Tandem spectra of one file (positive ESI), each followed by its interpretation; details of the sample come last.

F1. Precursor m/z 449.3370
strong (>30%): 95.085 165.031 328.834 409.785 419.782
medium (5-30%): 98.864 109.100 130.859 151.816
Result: Ion formula probably C26H45N2O4+. A better scan would help confirm this. tR 11.3 min.

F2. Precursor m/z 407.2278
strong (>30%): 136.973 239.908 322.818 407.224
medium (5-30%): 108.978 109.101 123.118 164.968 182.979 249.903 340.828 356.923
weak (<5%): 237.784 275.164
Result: C20H39O4S2+; most likely C20H38O4S2 as [M+H]+. No structure assigned. Estimated probability 0.87. tR 11.3 min.
Annotated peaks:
- m/z 407.224 precursor
- m/z 182.979 C4H7O4S2+
- m/z 164.968 C4H5O3S2+
- m/z 136.973 C3H5O2S2+
- m/z 123.118 C9H15+
- m/z 109.101 C8H13+
- m/z 108.978 C2H5OS2+
Structure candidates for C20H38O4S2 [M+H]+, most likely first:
- CCCCC(CC)COC(=O)CSSCC(=O)OCC(CC)CCCC, p=0.19
- CCCCCCCCCCCCCCCCOC(=O)CSSCC(=O)O (in silico), p=0.05
- CC(C)CCCCCOC(=O)CSSCC(=O)OCCCCCC(C)C, p=0.04
- octyl 2-[(2-octoxy-2-oxoethyl)disulfanyl]acetate, CCCCCCCCOC(=O)CSSCC(=O)OCCCCCCCC, p=0.04
- CC(C)CCC(C)COC(=O)CSSCC(=O)OCC(C)CCC(C)C, p=0.03
- none of these, p=0.65

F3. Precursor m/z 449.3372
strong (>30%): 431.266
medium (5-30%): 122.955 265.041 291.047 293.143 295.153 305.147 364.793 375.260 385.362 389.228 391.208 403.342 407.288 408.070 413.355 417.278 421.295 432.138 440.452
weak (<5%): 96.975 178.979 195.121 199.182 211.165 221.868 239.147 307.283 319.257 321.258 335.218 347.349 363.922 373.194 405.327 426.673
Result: Composition C26H45N2O4+; not identified further. A better scan would help confirm this. Some main peaks are unassigned, so the spectrum may be mixed. tR 11.5 min.

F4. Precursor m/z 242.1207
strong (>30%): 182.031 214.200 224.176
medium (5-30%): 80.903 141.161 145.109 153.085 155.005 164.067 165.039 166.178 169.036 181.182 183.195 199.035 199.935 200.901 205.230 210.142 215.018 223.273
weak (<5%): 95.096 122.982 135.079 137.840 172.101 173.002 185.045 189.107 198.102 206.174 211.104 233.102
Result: Ion formula probably C12H20NO2S+. A better scan would help confirm this. Some main peaks are unassigned, so the spectrum may be mixed. tR 11.6 min.

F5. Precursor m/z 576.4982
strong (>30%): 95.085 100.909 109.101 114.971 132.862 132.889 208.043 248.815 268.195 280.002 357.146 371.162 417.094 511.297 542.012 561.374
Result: Ion formula probably C36H66NO4+. A better scan would help confirm this. tR 11.6 min.

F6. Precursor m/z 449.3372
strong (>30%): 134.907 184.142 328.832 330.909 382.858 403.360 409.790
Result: Ion formula probably C26H45N2O4+. A better scan would help confirm this. tR 11.5 min.

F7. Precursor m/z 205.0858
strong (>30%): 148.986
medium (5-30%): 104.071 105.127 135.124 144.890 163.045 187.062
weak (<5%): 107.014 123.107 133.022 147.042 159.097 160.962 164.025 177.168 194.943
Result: Ion formula probably C12H13O3+. A better scan would help confirm this. Some main peaks are unassigned, so the spectrum may be mixed. tR 11.2 min.

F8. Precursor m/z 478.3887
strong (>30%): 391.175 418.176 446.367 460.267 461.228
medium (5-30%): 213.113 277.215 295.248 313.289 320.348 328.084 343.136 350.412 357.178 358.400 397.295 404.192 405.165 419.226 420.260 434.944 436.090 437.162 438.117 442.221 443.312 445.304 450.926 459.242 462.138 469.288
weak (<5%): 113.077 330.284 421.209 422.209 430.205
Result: Ion formula probably C29H52NO4+. Some main peaks are unassigned, so the spectrum may be mixed. tR 11.3 min.

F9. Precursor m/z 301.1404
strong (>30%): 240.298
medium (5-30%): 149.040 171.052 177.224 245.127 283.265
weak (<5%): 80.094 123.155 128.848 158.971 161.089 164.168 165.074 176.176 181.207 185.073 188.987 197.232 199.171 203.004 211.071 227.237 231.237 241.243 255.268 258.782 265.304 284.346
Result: Composition C16H22NaO4+; not identified further. Another ion of the same compound would help confirm this. Some main peaks are unassigned, so the spectrum may be mixed. tR 11.5 min.

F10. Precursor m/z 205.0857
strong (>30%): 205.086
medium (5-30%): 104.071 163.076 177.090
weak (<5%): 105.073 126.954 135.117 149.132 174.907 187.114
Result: Ion formula probably C12H13O3+. tR 11.5 min.

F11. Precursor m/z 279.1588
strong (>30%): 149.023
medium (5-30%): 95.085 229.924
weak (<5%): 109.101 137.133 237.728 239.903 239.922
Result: C16H23O4+; most likely C16H22O4 as [M+H]+. No structure assigned. Estimated probability 0.92. tR 11.4 min.
Annotated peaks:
- m/z 149.023 C8H5O3+
- m/z 95.085 C7H11+
Structure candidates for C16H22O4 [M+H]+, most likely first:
- Dibutyl phthalate, CCCCOC(=O)c1ccccc1C(=O)OCCCC, p=0.30
- Diisobutyl phthalate, CC(C)COC(=O)c1ccccc1C(=O)OCC(C)C, p=0.08
- MEHP, CCCCC(CC)COC(=O)c1ccccc1C(=O)O, p=0.05
- Octyl hydrogen phthalate, CCCCCCCCOC(=O)c1ccccc1C(=O)O, p=0.05
- none of these, p=0.52

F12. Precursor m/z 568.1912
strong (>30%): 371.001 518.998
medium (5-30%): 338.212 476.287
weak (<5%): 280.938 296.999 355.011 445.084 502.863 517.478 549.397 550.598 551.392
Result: Likely siloxane background ion. A better scan would help confirm this. Estimated probability 0.93. tR 11.2 min.

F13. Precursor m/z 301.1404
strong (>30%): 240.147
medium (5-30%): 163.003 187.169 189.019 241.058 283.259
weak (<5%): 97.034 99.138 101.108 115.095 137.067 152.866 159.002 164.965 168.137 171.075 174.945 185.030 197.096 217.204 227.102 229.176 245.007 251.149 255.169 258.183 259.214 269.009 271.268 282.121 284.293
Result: Ion formula probably C16H22NaO4+. A better scan would help confirm this. tR 11.7 min.

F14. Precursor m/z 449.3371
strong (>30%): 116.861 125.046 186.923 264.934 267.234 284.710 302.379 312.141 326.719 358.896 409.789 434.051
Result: Composition C26H45N2O4+; not identified further. A better scan would help confirm this. tR 11.7 min.

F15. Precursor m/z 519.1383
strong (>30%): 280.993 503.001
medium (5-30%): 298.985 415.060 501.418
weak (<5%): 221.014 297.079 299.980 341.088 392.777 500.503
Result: Likely siloxane background ion. A better scan would help confirm this. Estimated probability 0.93. tR 11.2 min.

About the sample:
Sample origin: Homo sapiens
Acquired on: LTQ Velos ETD
Material: blood plasma
Method: LC-MS/MS lipidomics, positive mode
Clinical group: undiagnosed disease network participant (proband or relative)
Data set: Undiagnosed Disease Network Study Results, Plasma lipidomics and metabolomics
